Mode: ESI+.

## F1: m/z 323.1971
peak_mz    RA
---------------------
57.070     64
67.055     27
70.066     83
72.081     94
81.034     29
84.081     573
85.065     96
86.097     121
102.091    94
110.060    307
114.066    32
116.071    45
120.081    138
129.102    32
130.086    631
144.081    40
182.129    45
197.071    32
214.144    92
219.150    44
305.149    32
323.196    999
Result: Ion formula probably C17H27N2O4+. Retention time: 1.3 min.
Peak assignments: 323.196 C17H27N2O4+ precursor | 219.150 C13H19N2O+ loss of C4H8O3 | 214.144 C11H20NO3+ loss of C6H7NO | 144.081 C10H10N+ loss of C7H17NO4 | 130.086 C6H12NO2+ loss of C11H15NO2 | 129.102 C6H13N2O+ loss of C11H14O3 | 120.081 C8H10N+ | 116.071 C5H10NO2+ | 110.060 C6H8NO+ | 102.091 C5H12NO+ | 86.097 C5H12N+ | 85.065 C5H9O+ | 84.081 C5H10N+ | 81.034 C5H5O+ | 72.081 C4H10N+ | 70.066 C4H8N+ | 67.055 C5H7+ | 57.070 C4H9+

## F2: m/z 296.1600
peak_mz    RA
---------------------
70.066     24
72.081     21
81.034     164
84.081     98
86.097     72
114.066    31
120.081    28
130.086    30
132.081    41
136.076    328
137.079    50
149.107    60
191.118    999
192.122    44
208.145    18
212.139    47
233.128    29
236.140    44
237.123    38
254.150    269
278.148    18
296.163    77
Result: Ion formula probably C14H22N3O4+. Retention time: 1.5 min.
Peak assignments: 296.163 C14H22N3O4+ precursor | 254.150 C12H20N3O3+ loss of C2H2O | 236.140 C12H18N3O2+ loss of C2H4O2 | 212.139 C10H18N3O2+ loss of C4H4O2 | 191.118 C11H15N2O+ loss of C3H7NO3 | 149.107 C9H13N2+ loss of C5H9NO4 | 136.076 C8H10NO+ loss of C6H12N2O3 | 132.081 C9H10N+ loss of C5H12N2O4 | 86.097 C5H12N+ | 84.081 C5H10N+ | 81.034 C5H5O+
Possible structures for C14H18N2O4 [M+NH4]+ (probability): 2-(2-acetamidopropanoylamino)-3-phenylpropanoic acid, CC(=O)NC(C)C(=O)NC(Cc1ccccc1)C(=O)O (0.15) | none of these (0.85)

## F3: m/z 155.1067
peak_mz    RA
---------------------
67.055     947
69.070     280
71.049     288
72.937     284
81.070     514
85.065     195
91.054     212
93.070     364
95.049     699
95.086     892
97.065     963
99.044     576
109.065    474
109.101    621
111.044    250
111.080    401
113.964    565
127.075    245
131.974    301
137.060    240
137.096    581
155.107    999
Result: Neutral losses: H2O to 137.096, CH2O2 to 109.101, C4H8 to 99.044, C2H4O2 to 95.086. By mass alone: 109.101 C8H13+, 95.086 C7H11+, 93.070 C7H9+, 81.070 C6H9+, 71.049 C4H7O+, 69.070 C5H9+, 67.055 C5H7+. No confident formula. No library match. Retention time: 1.3 min.

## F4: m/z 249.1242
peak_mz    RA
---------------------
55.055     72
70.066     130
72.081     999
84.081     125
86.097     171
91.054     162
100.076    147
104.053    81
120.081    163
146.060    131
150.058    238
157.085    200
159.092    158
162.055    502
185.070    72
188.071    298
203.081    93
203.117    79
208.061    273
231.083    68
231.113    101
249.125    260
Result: Ion formula probably C13H17N2O3+. A better scan would help confirm this. Retention time: 1.6 min.
Peak assignments: 249.125 C13H17N2O3+ precursor | 231.113 C13H15N2O2+ loss of H2O | 203.117 C12H15N2O+ loss of CH2O2 | 203.081 C11H11N2O2+ loss of C2H6O | 188.071 C11H10NO2+ loss of C2H7NO | 162.055 C9H8NO2+ loss of C4H9NO | 159.092 C10H11N2+ loss of C3H6O3 | 146.060 C9H8NO+ loss of C4H9NO2 | 120.081 C8H10N+ loss of C5H7NO3 | 100.076 C5H10NO+ loss of C8H7NO2 | 91.054 C7H7+ loss of C6H10N2O3 | 86.097 C5H12N+ loss of C8H5NO3 | 84.081 C5H10N+ loss of C8H7NO3 | 72.081 C4H10N+ loss of C9H7NO3 | 70.066 C4H8N+ loss of C9H9NO3 | 55.055 C4H7+ loss of C9H10N2O3
Possible structures for C13H16N2O3 [M+H]+ (probability): 2-amino-3-[2-(2-hydroxyethyl)-1H-indol-3-yl]propanoic acid, NC(Cc1c(CCO)[nH]c2ccccc12)C(=O)O (0.13) | none of these (0.87)

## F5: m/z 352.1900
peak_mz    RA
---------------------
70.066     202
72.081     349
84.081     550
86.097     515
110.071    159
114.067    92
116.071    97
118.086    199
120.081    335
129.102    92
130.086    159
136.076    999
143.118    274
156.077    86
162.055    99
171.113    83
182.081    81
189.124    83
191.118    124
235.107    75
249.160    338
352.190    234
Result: Candidate ion formulas, none certain: C14H30N3O5S+, score 0.67. Top candidate: [M+H]+ of C14H29N3O5S. Assuming C14H30N3O5S+: fragments: 249.160 C14H21N2O2+, 191.118 C11H15N2O+, 189.124 C8H17N2O3+, 182.081 C9H12NO3+, 171.113 C8H15N2O2+, 162.055 C9H8NO2+, 156.077 C6H10N3O2+, 143.118 C7H15N2O+, 136.076 C8H10NO+, 130.086 C6H12NO2+, 129.102 C6H13N2O+, 120.081 C8H10N+, 118.086 C5H12NO2+, 116.071 C5H10NO2+, 114.067 C4H8N3O+, 110.071 C5H8N3+, 86.097 C5H12N+, 84.081 C5H10N+, 72.081 C4H10N+, 70.066 C4H8N+. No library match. Retention time: 1.3 min.

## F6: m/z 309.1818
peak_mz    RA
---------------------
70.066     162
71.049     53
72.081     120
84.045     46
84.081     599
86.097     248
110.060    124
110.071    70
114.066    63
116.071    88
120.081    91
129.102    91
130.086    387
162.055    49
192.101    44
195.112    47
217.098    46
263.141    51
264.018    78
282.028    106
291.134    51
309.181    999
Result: Ion formula probably C16H25N2O4+. Retention time: 1.3 min.
Peak assignments: 309.181 C16H25N2O4+ precursor | 195.112 C10H15N2O2+ loss of C6H10O2 | 192.101 C11H14NO2+ loss of C5H11NO2 | 162.055 C9H8NO2+ loss of C7H17NO2 | 130.086 C6H12NO2+ loss of C10H13NO2 | 129.102 C6H13N2O+ loss of C10H12O3 | 120.081 C8H10N+ loss of C8H15NO4 | 116.071 C5H10NO2+ loss of C11H15NO2 | 110.060 C6H8NO+ loss of C10H17NO3 | 86.097 C5H12N+ | 84.081 C5H10N+ | 84.045 C4H6NO+ | 72.081 C4H10N+ | 71.049 C4H7O+ | 70.066 C4H8N+

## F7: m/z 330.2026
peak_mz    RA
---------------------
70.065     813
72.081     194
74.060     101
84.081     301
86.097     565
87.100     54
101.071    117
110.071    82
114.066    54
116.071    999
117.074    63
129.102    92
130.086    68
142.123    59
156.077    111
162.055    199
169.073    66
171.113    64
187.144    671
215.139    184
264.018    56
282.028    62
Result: C15H28N3O5+; most likely C15H27N3O5 as [M+H]+. No structure assigned. Likely class: Carboxylic acids and derivatives. Retention time: 1.6 min.
Peak assignments: 215.139 C10H19N2O3+ loss of C5H9NO2 | 187.144 C9H19N2O2+ loss of C6H9NO3 | 171.113 C8H15N2O2+ loss of C7H13NO3 | 162.055 C9H8NO2+ loss of C6H20N2O3 | 156.077 C6H10N3O2+ loss of C9H18O3 | 142.123 C8H16NO+ loss of C7H12N2O4 | 130.086 C6H12NO2+ | 129.102 C6H13N2O+ | 116.071 C5H10NO2+ | 114.066 C4H8N3O+ | 110.071 C5H8N3+ | 101.071 C4H9N2O+ | 86.097 C5H12N+ | 84.081 C5H10N+ | 74.060 C3H8NO+ | 72.081 C4H10N+ | 70.065 C4H8N+
Possible structures for C15H27N3O5 [M+H]+ (probability): Thr-Ile-Pro, CCC(C)C(NC(=O)C(N)C(C)O)C(=O)N1CCCC1C(=O)O (0.17) | Thr-Leu-Pro, CC(C)CC(NC(=O)C(N)C(C)O)C(=O)N1CCCC1C(=O)O (0.09) | none of these (0.74)

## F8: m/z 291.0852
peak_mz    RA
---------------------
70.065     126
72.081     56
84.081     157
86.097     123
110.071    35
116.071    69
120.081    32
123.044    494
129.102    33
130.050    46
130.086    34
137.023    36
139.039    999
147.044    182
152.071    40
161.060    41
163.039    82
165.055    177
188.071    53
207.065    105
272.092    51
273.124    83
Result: By mass alone: 116.071 C5H10NO2+, 86.097 C5H12N+, 84.081 C5H10N+, 72.081 C4H10N+, 70.065 C4H8N+. Commonly read as 84.081 (lysine or pipecolate immonium), though other structures fit. No confident formula. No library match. Retention time: 1.6 min.

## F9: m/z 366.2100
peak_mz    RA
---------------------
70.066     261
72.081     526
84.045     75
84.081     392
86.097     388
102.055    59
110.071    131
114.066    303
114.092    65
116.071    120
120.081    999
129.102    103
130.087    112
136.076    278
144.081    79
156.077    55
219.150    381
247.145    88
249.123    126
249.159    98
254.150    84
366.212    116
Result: Ion formula probably C14H33NNaO8+. Another ion of the same compound would help confirm this. Retention time: 1.5 min.
Peak assignments: 366.212 C14H33NNaO8+ precursor | 144.081 C10H10N+ | 136.076 C8H10NO+ | 130.087 C6H12NO2+ | 120.081 C8H10N+ | 116.071 C5H10NO2+ | 114.092 C6H12NO+ | 102.055 C4H8NO2+ | 86.097 C5H12N+ | 84.081 C5H10N+ | 84.045 C4H6NO+ | 72.081 C4H10N+ | 70.066 C4H8N+

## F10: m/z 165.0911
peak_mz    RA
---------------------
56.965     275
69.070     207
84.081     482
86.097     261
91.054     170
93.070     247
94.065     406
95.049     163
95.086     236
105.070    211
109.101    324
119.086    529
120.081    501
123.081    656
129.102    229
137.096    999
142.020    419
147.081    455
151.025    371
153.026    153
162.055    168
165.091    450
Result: Neutral losses: H2O to 147.081, CO to 137.096, C2H2O to 123.081, CH2O2 to 119.086. By mass alone: 120.081 C8H10N+, 119.086 C9H11+, 109.101 C8H13+, 105.070 C8H9+, 95.086 C7H11+, 94.065 C6H8N+, 93.070 C7H9+, 91.054 C7H7+, 86.097 C5H12N+, 84.081 C5H10N+, 69.070 C5H9+. Commonly read as 120.081 (phenylalanine immonium), 91.054 (benzyl or tropylium), 86.097 (leucine or isoleucine immonium), though other structures fit. No confident formula. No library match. Retention time: 1.6 min.

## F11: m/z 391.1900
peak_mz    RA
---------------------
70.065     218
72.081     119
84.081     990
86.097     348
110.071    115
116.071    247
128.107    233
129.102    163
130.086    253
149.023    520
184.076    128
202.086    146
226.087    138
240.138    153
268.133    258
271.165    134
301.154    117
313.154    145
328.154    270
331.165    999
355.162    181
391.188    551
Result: By mass alone: 116.071 C5H10NO2+, 86.097 C5H12N+, 84.081 C5H10N+, 72.081 C4H10N+, 70.065 C4H8N+. Commonly read as 84.081 (lysine or pipecolate immonium), 70.065 (proline immonium), though other structures fit. No confident formula. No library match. Retention time: 1.6 min.

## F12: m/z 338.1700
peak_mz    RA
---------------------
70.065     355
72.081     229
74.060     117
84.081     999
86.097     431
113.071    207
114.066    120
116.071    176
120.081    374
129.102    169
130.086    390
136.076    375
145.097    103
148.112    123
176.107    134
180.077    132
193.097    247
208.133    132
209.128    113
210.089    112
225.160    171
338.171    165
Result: Ion formula probably C16H24N3O5+. Retention time: 1.4 min.
Peak assignments: 338.171 C16H24N3O5+ precursor | 225.160 C12H21N2O2+ loss of C4H3NO3 | 209.128 C11H17N2O2+ loss of C5H7NO3 | 208.133 C12H18NO2+ loss of C4H6N2O3 | 193.097 C10H13N2O2+ loss of C6H11NO3 | 180.077 C8H10N3O2+ loss of C8H14O3 | 176.107 C11H14NO+ loss of C5H10N2O4 | 148.112 C10H14N+ loss of C6H10N2O5 | 145.097 C6H13N2O2+ loss of C10H11NO3 | 136.076 C8H10NO+ | 130.086 C6H12NO2+ | 129.102 C6H13N2O+ | 120.081 C8H10N+ | 116.071 C5H10NO2+ | 114.066 C4H8N3O+ | 113.071 C5H9N2O+ | 86.097 C5H12N+ | 84.081 C5H10N+ | 74.060 C3H8NO+ | 72.081 C4H10N+ | 70.065 C4H8N+

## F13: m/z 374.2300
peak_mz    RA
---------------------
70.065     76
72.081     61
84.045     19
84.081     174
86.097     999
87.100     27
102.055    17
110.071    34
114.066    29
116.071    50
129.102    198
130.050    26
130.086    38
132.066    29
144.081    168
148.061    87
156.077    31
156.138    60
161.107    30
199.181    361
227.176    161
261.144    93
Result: [M+H]+ of C17H31N3O6; a weak lead is Ile-Ile-Glu, CCC(C)C(N)C(=O)NC(C(=O)NC(CCC(=O)O)C(=O)O)C(C)CC or something close to it. Retention time: 1.5 min.
Peak assignments: 261.144 C11H21N2O5+ loss of C6H11NO | 227.176 C12H23N2O2+ loss of C5H9NO4 | 199.181 C11H23N2O+ loss of C6H9NO5 | 156.138 C9H18NO+ | 148.061 C5H10NO4+ | 144.081 C10H10N+ | 129.102 C6H13N2O+ | 116.071 C5H10NO2+ | 86.097 C5H12N+ | 84.081 C5H10N+ | 72.081 C4H10N+ | 70.065 C4H8N+
Possible structures for C17H31N3O6 [M+H]+ (probability): Ile-Ile-Glu, CCC(C)C(N)C(=O)NC(C(=O)NC(CCC(=O)O)C(=O)O)C(C)CC (0.16) | Leu-Leu-Glu, CC(C)CC(N)C(=O)NC(CC(C)C)C(=O)NC(CCC(=O)O)C(=O)O (0.10) | Ile-Leu-Glu, CCC(C)C(N)C(=O)NC(CC(C)C)C(=O)NC(CCC(=O)O)C(=O)O (0.07) | Leu-Ile-Glu, CCC(C)C(NC(=O)C(N)CC(C)C)C(=O)NC(CCC(=O)O)C(=O)O (0.05) | none of these (0.62)

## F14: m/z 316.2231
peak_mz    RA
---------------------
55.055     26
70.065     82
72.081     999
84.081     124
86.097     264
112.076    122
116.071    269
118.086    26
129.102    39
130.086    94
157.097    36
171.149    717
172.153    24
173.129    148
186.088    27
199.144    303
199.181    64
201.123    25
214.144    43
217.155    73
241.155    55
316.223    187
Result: [M+H]+ of C15H29N3O4; a weak lead is CC(C)C(N)C(=O)NC(C(=O)NC(C(=O)O)C(C)C)C(C)C or something close to it. Likely class: Polypeptides. Retention time: 1.6 min.
Peak assignments: 316.223 C15H30N3O4+ precursor | 241.155 C12H21N2O3+ loss of C3H9NO | 217.155 C10H21N2O3+ loss of C5H9NO | 214.144 C11H20NO3+ loss of C4H10N2O | 199.181 C11H23N2O+ loss of C4H7NO3 | 199.144 C10H19N2O2+ loss of C5H11NO2 | 173.129 C8H17N2O2+ loss of C7H13NO2 | 171.149 C9H19N2O+ loss of C6H11NO3 | 130.086 C6H12NO2+ loss of C9H18N2O2 | 116.071 C5H10NO2+ | 112.076 C6H10NO+ | 86.097 C5H12N+ | 84.081 C5H10N+ | 72.081 C4H10N+ | 70.065 C4H8N+
Possible structures for C15H29N3O4 [M+H]+ (probability): CC(C)C(N)C(=O)NC(C(=O)NC(C(=O)O)C(C)C)C(C)C (0.70) | none of these (0.30)

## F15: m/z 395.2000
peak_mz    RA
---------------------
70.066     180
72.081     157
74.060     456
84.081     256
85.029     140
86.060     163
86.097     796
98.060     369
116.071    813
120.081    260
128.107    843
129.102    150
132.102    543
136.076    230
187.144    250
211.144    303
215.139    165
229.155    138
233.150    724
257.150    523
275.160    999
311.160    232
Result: Ion formula probably C16H31N2O9+. Retention time: 1.4 min.
Peak assignments: 311.160 C15H23N2O5+ loss of CH8O4 | 275.160 C12H23N2O5+ loss of C4H8O4 | 257.150 C12H21N2O4+ loss of C4H10O5 | 233.150 C10H21N2O4+ loss of C6H10O5 | 229.155 C11H21N2O3+ loss of C5H10O6 | 215.139 C10H19N2O3+ loss of C6H12O6 | 211.144 C11H19N2O2+ loss of C5H12O7 | 187.144 C9H19N2O2+ | 136.076 C8H10NO+ | 132.102 C6H14NO2+ | 129.102 C6H13N2O+ | 128.107 C7H14NO+ | 120.081 C8H10N+ | 116.071 C5H10NO2+ | 98.060 C5H8NO+ | 86.097 C5H12N+ | 86.060 C4H8NO+ | 85.029 C4H5O2+ | 84.081 C5H10N+ | 74.060 C3H8NO+ | 72.081 C4H10N+ | 70.066 C4H8N+

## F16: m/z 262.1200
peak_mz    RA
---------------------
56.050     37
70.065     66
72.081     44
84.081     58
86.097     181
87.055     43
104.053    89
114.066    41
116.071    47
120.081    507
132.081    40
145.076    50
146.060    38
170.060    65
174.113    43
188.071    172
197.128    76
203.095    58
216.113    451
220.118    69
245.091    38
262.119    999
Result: C13H16N3O3+; most likely C13H15N3O3 as [M+H]+. No structure assigned. Likely class: Carboxylic acids and derivatives. Retention time: 1.4 min.
Peak assignments: 262.119 C13H16N3O3+ precursor | 245.091 C13H13N2O3+ loss of NH3 | 216.113 C12H14N3O+ loss of CH2O2 | 203.095 C12H13NO2+• | 188.071 C11H10NO2+ loss of C2H6N2O | 170.060 C11H8NO+ loss of C2H8N2O2 | 146.060 C9H8NO+ loss of C4H8N2O2 | 145.076 C9H9N2+ loss of C4H7NO3 | 132.081 C9H10N+ loss of C4H6N2O3 | 120.081 C8H10N+ loss of C5H6N2O3 | 116.071 C5H10NO2+ loss of C8H6N2O | 114.066 C4H8N3O+ loss of C9H8O2 | 87.055 C3H7N2O+ loss of C10H9NO2 | 86.097 C5H12N+ loss of C8H4N2O3 | 84.081 C5H10N+ loss of C8H6N2O3 | 72.081 C4H10N+ loss of C9H6N2O3 | 70.065 C4H8N+ loss of C9H8N2O3 | 56.050 C3H6N+

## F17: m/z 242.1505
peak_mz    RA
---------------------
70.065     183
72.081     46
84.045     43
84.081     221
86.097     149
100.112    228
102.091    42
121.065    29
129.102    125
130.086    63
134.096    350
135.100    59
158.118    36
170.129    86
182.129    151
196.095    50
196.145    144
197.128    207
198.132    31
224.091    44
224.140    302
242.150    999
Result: Ion formula probably C11H20N3O3+. Retention time: 1.6 min.
Peak assignments: 242.150 C11H20N3O3+ precursor | 224.140 C11H18N3O2+ loss of H2O | 197.128 C10H17N2O2+ loss of CH3NO | 196.145 C10H18N3O+ loss of CH2O2 | 182.129 C9H16N3O+ loss of C2H4O2 | 170.129 C8H16N3O+ loss of C3H4O2 | 158.118 C8H16NO2+ loss of C3H4N2O | 134.096 C9H12N+ loss of C2H8N2O3 | 130.086 C6H12NO2+ loss of C5H8N2O | 129.102 C6H13N2O+ loss of C5H7NO2 | 121.065 C8H9O+ loss of C3H11N3O2 | 102.091 C5H12NO+ loss of C6H8N2O2 | 100.112 C6H14N+ loss of C5H6N2O3 | 86.097 C5H12N+ loss of C6H8N2O3 | 84.081 C5H10N+ loss of C6H10N2O3 | 84.045 C4H6NO+ loss of C7H14N2O2 | 72.081 C4H10N+ loss of C7H10N2O3 | 70.065 C4H8N+ loss of C7H12N2O3
Possible structures for C11H19N3O3 [M+H]+ (probability): N6-[(2R)-3,4-Dihydro-2H-pyrrol-2-ylcarbonyl]-lysine, NC(CCCCNC(=O)C1CCC=N1)C(=O)O (0.15) | none of these (0.85)

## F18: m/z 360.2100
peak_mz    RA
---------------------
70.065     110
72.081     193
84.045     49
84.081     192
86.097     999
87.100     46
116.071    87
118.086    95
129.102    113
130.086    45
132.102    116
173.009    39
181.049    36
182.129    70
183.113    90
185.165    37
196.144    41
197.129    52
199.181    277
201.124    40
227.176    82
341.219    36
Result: By mass alone: 118.086 C5H12NO2+, 116.071 C5H10NO2+, 86.097 C5H12N+, 84.081 C5H10N+, 72.081 C4H10N+, 70.065 C4H8N+. Commonly read as 86.097 (leucine or isoleucine immonium), 84.081 (lysine or pipecolate immonium), though other structures fit. No confident formula. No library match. Retention time: 1.6 min.

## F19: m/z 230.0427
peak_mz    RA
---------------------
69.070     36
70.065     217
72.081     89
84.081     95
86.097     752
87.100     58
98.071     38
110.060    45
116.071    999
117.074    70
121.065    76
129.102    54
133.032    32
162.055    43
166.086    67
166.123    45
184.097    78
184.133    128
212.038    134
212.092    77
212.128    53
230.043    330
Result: Ion formula C10H9NNaO4+; adduct and structure open. Another ion of the same compound would help confirm this. Much of the strong signal is not assigned to this ion. Retention time: 1.4 min.

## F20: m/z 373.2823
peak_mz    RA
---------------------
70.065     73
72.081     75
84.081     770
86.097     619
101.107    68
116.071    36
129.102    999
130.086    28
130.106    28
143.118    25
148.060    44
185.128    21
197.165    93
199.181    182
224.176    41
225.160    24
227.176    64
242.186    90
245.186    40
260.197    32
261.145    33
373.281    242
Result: [M+H]+ of C18H36N4O4; a weak lead is Lys-Ile-Leu, CCC(C)C(NC(=O)C(N)CCCCN)C(=O)NC(CC(C)C)C(=O)O or something close to it. Likely class: Polypeptides. Retention time: 1.6 min.
Peak assignments: 373.281 C18H37N4O4+ precursor | 245.186 C12H25N2O3+ loss of C6H12N2O | 242.186 C12H24N3O2+ loss of C6H13NO2 | 227.176 C12H23N2O2+ loss of C6H14N2O2 | 224.176 C12H22N3O+ loss of C6H15NO3 | 199.181 C11H23N2O+ loss of C7H14N2O3 | 197.165 C11H21N2O+ loss of C7H16N2O3 | 148.060 C5H10NO4+ | 129.102 C6H13N2O+ | 101.107 C5H13N2+ | 86.097 C5H12N+ | 84.081 C5H10N+ | 72.081 C4H10N+ | 70.065 C4H8N+

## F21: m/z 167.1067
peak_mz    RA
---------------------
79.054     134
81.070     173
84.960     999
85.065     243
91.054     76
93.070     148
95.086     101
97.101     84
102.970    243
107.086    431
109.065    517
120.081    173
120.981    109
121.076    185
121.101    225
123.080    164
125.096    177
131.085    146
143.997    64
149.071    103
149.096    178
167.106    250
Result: Neutral losses: H2O to 149.096, 2 H2O to 131.085, C2H2O to 125.096, C2H4O2 to 107.086. By mass alone: 121.076 C7H9N2+, 120.081 C8H10N+, 107.086 C8H11+, 97.101 C7H13+, 95.086 C7H11+, 93.070 C7H9+, 91.054 C7H7+, 81.070 C6H9+, 79.054 C6H7+. Commonly read as 120.081 (phenylalanine immonium), though other structures fit. No confident formula. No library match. Retention time: 1.4 min.

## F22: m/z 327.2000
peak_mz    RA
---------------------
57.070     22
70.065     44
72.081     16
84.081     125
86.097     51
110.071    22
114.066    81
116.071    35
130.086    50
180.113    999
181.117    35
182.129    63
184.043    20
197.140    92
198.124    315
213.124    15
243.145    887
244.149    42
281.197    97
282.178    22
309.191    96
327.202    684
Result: Ion formula probably C15H27N4O4+. Likely class: Carboxylic acids and derivatives. Retention time: 1.4 min.
Peak assignments: 327.202 C15H27N4O4+ precursor | 309.191 C15H25N4O3+ loss of H2O | 281.197 C14H25N4O2+ loss of CH2O2 | 243.145 C10H19N4O3+ loss of C5H8O | 198.124 C9H16N3O2+ loss of C6H11NO2 | 197.140 C9H17N4O+ loss of C6H10O3 | 182.129 C9H16N3O+ loss of C6H11NO3 | 180.113 C9H14N3O+ loss of C6H13NO3 | 130.086 C6H12NO2+ loss of C9H15N3O2 | 114.066 C4H8N3O+ | 86.097 C5H12N+ | 84.081 C5H10N+ | 70.065 C4H8N+

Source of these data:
Sample origin: Homo sapiens
Mass spectrometer: Q Exactive
Method: C18 positive ESI, Q Exactive
Extract: ethanol-water (9:1)
Clinical group: healthy
Material: feces
Project: Amerindians UrbanizationGradient
Tags: feces, urine, skin, urban
